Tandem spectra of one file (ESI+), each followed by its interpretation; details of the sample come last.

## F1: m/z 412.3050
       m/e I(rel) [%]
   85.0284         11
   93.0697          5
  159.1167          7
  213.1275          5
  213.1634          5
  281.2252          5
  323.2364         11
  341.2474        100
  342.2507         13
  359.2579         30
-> [M+NH4]+ of C23H38O5; best candidate, uncertain: Norcholic acid, CC(CC(=O)O)C1CCC2C3C(O)CC4CC(O)CCC4(C)C3CC(O)C12C. RT = 4.6 min.
Annotated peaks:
85.0284: C4H5O2+
93.0697: C7H9+
159.1167: C12H15+
213.1275: C15H17O+ loss of C8H25NO4
213.1634: C16H21+ loss of C7H21NO5
281.2252: C21H29+ loss of C2H13NO5
323.2364: C23H31O+ loss of H11NO4
341.2474: C23H33O2+ loss of H9NO3
359.2579: C23H35O3+ loss of 2 H2O + NH3
Ranked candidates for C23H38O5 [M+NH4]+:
Norcholic acid, CC(CC(=O)O)C1CCC2C3C(O)CC4CC(O)CCC4(C)C3CC(O)C12C: 0.53
CC(CCC(=O)O)C1CCC2C1C(O)CC1C2C(O)CC2CC(O)CCC21C: 0.08
CC(CCC(=O)O)C1CCC2C3C(O)CC4CC(O)CCC4C3CC(O)C12C: 0.05
Noravicholic acid, CC(CC(=O)O)C1C(O)CC2C3C(O)CC4CC(O)CCC4(C)C3CCC21C: 0.04
CC(CCC(=O)O)C1C(O)CC2C1CCC1C2C(O)CC2CC(O)CCC21C: 0.04
other: 0.26

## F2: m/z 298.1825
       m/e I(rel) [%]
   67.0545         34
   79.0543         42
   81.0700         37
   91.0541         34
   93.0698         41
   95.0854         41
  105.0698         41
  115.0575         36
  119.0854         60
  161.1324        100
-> Candidate ion formulas, none certain: C16H28NO2S+ 0.88. Under C16H28NO2S+: fragments: 161.1324 C12H17+, 119.0854 C9H11+, 115.0575 C6H11S+, 105.0698 C8H9+, 95.0854 C7H11+, 93.0698 C7H9+, 91.0541 C7H7+, 81.0700 C6H9+, 79.0543 C6H7+, 67.0545 C5H7+. RT = 4.6 min

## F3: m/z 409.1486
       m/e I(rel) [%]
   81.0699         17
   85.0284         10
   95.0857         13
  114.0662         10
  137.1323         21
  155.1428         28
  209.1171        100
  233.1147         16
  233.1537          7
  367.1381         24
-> Best ion formula, uncertain: C20H25O9+. Another ion of the same compound would help confirm this. RT = 4.6 min.
Annotated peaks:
81.0699: C6H9+
85.0284: C4H5O2+
95.0857: C7H11+
137.1323: C10H17+
155.1428: C10H19O+
209.1171: C12H17O3+
233.1537: C15H21O2+ loss of C5H4O7
367.1381: C18H23O8+ loss of C2H2O

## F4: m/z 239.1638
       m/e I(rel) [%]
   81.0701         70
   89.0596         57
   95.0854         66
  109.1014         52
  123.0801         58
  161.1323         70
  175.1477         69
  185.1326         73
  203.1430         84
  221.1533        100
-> Losses from the precursor: H2O to 221.1533, 2 H2O to 203.1430, 3 H2O to 185.1326, CH2O2 + H2O to 175.1477. Small ions: 161.1323 C12H17+, 123.0801 C8H11O+, 109.1014 C8H13+, 95.0854 C7H11+, 89.0596 C4H9O2+, 81.0701 C6H9+. RT = 4.6 min

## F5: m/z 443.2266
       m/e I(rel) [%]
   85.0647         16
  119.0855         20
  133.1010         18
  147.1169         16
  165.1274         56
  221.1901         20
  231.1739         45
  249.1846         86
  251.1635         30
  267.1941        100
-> Best ion formula, uncertain: C22H35O9+. RT = 4.6 min.
Annotated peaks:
85.0647: C5H9O+
119.0855: C9H11+
133.1010: C10H13+
147.1169: C11H15+
165.1274: C11H17O+
221.1901: C15H25O+
231.1739: C16H23O+
249.1846: C16H25O2+ loss of C6H10O7
251.1635: C15H23O3+ loss of C7H12O6

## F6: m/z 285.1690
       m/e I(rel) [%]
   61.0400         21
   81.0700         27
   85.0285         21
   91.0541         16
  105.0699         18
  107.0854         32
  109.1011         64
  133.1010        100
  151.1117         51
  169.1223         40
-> Best ion formula, uncertain: C15H25O5+. RT = 4.6 min.
Annotated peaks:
81.0700: C6H9+
85.0285: C4H5O2+
91.0541: C7H7+ loss of C8H18O5
105.0699: C8H9+ loss of C7H16O5
107.0854: C8H11+ loss of C7H14O5
109.1011: C8H13+ loss of C7H12O5
133.1010: C10H13+ loss of C5H12O5
151.1117: C10H15O+ loss of C5H10O4
169.1223: C10H17O2+ loss of C5H8O3

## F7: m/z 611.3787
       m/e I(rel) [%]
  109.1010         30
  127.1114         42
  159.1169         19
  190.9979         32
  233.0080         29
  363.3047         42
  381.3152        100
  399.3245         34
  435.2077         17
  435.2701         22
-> Best ion formula, uncertain: C33H55O10+. RT = 4.6 min.
Annotated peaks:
109.1010: C8H13+
127.1114: C8H15O+
159.1169: C12H15+
381.3152: C27H41O+
399.3245: C27H43O2+

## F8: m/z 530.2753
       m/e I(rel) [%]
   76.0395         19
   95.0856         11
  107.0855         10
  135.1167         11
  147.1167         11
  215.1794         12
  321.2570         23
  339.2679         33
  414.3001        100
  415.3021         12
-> Composition C26H44NO8S+; not identified further. Class: Steroids and steroid derivatives. RT = 4.6 min.
Annotated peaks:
76.0395: C2H6NO2+
95.0856: C7H11+
107.0855: C8H11+
135.1167: C10H15+
147.1167: C11H15+
215.1794: C16H23+
321.2570: C24H33+
339.2679: C24H35O+ loss of C2H9NO7S

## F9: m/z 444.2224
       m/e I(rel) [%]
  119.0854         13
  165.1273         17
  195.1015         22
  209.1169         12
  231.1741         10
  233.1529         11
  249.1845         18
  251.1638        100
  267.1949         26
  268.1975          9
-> Ion C21H34NO9+, likely [M+NH4]+ of C21H30O9; structure open. RT = 4.6 min.
Annotated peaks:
119.0854: C9H11+
165.1273: C11H17O+
195.1015: C11H15O3+
209.1169: C12H17O3+
231.1741: C16H23O+
233.1529: C15H21O2+
249.1845: C16H25O2+ loss of C5H9NO7
251.1638: C15H23O3+ loss of C6H11NO6
267.1949: C16H27O3+ loss of C5H7NO6

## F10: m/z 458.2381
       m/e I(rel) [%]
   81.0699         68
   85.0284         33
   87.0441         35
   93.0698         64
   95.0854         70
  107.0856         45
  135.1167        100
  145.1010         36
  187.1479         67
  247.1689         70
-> Best ion formula, uncertain: C22H36NO9+. RT = 4.6 min.
Annotated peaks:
81.0699: C6H9+
85.0284: C4H5O2+
87.0441: C4H7O2+
93.0698: C7H9+
95.0854: C7H11+
107.0856: C8H11+
135.1167: C10H15+
145.1010: C11H13+
187.1479: C14H19+
247.1689: C16H23O2+

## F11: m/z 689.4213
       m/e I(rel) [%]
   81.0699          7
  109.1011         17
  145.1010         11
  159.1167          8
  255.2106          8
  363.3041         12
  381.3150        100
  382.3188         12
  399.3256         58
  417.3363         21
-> Small ions: 159.1167 C12H15+, 145.1010 C11H13+, 109.1011 C8H13+, 81.0699 C6H9+. Candidate ion formulas, none certain: C37H62NaO10+ 0.09. RT = 4.6 min

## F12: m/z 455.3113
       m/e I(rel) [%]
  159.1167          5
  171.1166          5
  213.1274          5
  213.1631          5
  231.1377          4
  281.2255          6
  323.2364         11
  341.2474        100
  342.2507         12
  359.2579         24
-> Candidate ion formulas, none certain: C24H43N2O6+ 0.72. Under C24H43N2O6+: fragment formulas: 359.2579 C23H35O3+, 341.2474 C23H33O2+, 323.2364 C23H31O+, 281.2255 C21H29+, 231.1377 C15H19O2+, 213.1631 C16H21+, 213.1274 C15H17O+, 171.1166 C13H15+, 159.1167 C12H15+. RT = 4.6 min

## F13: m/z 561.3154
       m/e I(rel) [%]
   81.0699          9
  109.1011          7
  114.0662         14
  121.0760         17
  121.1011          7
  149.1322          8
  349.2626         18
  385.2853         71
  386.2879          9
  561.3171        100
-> Best ion formula, uncertain: C30H45N2O8+. RT = 4.6 min.
Annotated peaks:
81.0699: C6H9+
109.1011: C8H13+
121.0760: C7H9N2+
121.1011: C9H13+
149.1322: C11H17+
349.2626: C24H33N2+
385.2853: C24H37N2O2+ loss of C6H8O6
561.3171: C30H45N2O8+ (precursor)

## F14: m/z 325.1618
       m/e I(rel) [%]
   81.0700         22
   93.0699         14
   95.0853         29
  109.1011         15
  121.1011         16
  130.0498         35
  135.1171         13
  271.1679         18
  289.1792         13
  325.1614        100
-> Composition C15H26NaO6+; not identified further. Another ion of the same compound would help confirm this. RT = 4.6 min.
Annotated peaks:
81.0700: C6H9+
93.0699: C7H9+
95.0853: C7H11+
109.1011: C8H13+
121.1011: C9H13+
135.1171: C10H15+ loss of C5H11NaO6
325.1614: C15H26NaO6+ (precursor)

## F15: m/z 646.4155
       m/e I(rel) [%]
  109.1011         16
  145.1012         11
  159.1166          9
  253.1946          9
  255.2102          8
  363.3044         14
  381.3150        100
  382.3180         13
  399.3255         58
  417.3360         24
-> Ion C33H60NO11+, likely [M+NH4]+ of C33H56O11; structure open. RT = 4.6 min

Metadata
Sample origin: Homo sapiens
MS platform: Q Exactive
Sample metadata: material: urine; method: C18 RP-UHPLC, positive mode, Q Exactive; clinical group: no diabetes, overweight
Study: IIN - Seed Urine Data
Accession: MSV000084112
